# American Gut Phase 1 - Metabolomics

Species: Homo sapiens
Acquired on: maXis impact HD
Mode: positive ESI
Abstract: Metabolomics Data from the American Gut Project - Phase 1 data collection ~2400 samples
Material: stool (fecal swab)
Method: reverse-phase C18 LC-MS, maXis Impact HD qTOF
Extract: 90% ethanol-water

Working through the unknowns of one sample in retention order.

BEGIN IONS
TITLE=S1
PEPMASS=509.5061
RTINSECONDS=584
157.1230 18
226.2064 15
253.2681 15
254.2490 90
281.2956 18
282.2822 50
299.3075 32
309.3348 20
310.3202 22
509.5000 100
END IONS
Tentative composition C32H65N2O2+. This scan alone may not settle the call.

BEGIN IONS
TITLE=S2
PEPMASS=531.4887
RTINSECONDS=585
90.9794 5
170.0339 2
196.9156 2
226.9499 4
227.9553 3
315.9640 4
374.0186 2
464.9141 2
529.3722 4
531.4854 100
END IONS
Tentative composition C32H64N2NaO2+. Another ion of the same compound would help confirm this.

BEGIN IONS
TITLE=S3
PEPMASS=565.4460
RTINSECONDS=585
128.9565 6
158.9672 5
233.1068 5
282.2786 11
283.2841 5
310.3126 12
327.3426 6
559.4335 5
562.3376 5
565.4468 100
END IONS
Tentative composition C32H62NaO6+. Another ion of the same compound would help confirm this.

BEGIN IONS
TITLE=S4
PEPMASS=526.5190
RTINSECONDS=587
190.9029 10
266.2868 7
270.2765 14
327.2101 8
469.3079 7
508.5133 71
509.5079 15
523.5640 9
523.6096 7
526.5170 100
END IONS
Tentative composition C33H68NO3+.

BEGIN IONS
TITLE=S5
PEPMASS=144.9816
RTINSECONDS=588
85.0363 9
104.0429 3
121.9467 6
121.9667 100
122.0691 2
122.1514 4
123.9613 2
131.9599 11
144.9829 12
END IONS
Tentative composition C2H7ClO3P+. This scan alone may not settle the call. Much of the strong signal is not assigned to this ion.

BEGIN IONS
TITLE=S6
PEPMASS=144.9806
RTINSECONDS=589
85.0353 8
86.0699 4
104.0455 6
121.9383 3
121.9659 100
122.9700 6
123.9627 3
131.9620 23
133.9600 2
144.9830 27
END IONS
Likely inorganic or metal-containing ion. (p = 0.80)

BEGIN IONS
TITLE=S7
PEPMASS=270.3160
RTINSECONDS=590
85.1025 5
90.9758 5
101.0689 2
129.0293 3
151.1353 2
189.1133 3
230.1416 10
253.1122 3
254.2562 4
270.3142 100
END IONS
Tentative composition C18H40N+.

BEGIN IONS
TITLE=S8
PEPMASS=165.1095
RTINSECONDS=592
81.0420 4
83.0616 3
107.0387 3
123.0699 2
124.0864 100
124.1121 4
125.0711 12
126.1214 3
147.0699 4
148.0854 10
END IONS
No annotation.

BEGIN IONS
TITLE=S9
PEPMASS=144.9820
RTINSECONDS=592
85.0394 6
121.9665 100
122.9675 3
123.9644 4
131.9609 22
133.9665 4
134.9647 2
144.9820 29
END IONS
Likely inorganic or metal-containing ion. (p = 0.80)

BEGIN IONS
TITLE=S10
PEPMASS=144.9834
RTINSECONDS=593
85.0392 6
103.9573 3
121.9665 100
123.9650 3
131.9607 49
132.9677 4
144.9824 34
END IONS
Likely inorganic or metal-containing ion. (p = 0.80)

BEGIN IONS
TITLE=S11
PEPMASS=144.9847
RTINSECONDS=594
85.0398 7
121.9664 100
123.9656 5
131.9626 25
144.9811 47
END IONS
Likely inorganic or metal-containing ion. This scan alone may not settle the call. (p = 0.59)

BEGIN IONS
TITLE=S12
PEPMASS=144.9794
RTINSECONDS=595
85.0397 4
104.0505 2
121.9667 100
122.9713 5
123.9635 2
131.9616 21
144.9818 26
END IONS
Likely inorganic or metal-containing ion. (p = 0.80)

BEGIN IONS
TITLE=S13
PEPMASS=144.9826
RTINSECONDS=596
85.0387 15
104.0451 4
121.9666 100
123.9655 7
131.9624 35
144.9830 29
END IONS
Likely inorganic or metal-containing ion. (p = 0.80)

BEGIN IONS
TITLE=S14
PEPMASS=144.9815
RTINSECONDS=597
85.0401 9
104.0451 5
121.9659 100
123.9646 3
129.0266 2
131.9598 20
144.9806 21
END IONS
Likely inorganic or metal-containing ion. (p = 0.80)

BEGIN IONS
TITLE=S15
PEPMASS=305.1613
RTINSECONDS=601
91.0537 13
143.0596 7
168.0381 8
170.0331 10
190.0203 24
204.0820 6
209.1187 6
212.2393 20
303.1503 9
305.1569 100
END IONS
Low-mass fragments fit 143.0596 C9H7N2+, 91.0537 C7H7+. Possible markers: 91.0537 (benzyl or tropylium).

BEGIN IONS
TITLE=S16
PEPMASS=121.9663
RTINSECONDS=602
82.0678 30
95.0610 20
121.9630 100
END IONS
Likely inorganic or metal-containing ion. This scan alone may not settle the call. (p = 0.71)

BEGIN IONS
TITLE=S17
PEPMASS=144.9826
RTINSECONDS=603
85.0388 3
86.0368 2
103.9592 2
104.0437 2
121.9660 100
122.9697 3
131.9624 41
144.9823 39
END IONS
Likely inorganic or metal-containing ion. (p = 0.80)

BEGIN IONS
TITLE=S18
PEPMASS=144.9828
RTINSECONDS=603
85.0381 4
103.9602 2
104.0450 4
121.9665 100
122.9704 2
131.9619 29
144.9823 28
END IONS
Likely inorganic or metal-containing ion. (p = 0.80)

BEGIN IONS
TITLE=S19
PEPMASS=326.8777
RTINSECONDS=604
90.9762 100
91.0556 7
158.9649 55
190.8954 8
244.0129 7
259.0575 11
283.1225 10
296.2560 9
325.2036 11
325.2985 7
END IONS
Likely salt cluster ion: C2H6O6Cl2Na4K+. (p = 0.97)

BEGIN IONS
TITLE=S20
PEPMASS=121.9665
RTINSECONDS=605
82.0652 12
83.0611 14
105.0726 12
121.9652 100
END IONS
Likely inorganic or metal-containing ion. This scan alone may not settle the call. (p = 0.74)

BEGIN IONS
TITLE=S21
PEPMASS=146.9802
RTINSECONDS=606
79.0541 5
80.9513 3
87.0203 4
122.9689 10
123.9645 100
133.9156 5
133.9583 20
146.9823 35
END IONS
Likely inorganic or metal-containing ion. (p = 0.80)

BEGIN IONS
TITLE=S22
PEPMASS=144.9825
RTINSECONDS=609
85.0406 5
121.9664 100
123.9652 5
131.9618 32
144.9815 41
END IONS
Likely inorganic or metal-containing ion. (p = 0.80)

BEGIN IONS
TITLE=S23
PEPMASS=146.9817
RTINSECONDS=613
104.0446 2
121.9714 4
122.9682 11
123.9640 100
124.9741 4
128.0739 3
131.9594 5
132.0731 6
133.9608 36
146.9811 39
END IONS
Likely inorganic or metal-containing ion. (p = 0.80)

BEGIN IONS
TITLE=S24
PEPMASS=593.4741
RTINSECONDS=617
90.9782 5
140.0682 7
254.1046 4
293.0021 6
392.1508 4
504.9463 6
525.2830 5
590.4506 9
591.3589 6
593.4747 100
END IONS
Tentative composition C36H65O6+. This scan alone may not settle the call.

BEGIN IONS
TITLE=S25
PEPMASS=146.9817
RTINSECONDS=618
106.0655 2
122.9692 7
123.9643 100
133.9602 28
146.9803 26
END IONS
Likely inorganic or metal-containing ion. (p = 0.80)

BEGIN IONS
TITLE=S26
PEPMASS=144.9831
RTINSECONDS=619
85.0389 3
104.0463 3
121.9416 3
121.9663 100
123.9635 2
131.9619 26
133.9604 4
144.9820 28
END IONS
Likely inorganic or metal-containing ion. (p = 0.80)

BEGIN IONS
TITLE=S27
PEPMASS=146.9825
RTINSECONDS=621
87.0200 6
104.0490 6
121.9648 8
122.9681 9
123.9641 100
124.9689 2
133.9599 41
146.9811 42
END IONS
Likely inorganic or metal-containing ion. (p = 0.80)

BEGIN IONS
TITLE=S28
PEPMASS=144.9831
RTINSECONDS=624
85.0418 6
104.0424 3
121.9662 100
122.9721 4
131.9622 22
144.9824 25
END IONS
Likely inorganic or metal-containing ion. (p = 0.80)

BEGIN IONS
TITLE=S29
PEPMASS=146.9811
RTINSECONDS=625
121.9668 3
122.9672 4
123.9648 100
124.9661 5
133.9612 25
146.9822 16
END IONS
Likely inorganic or metal-containing ion. (p = 0.80)

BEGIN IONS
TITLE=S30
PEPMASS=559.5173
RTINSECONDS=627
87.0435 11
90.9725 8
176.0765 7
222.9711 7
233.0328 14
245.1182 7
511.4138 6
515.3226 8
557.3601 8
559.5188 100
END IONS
Tentative composition C34H68N2NaO2+. Another ion of the same compound would help confirm this.
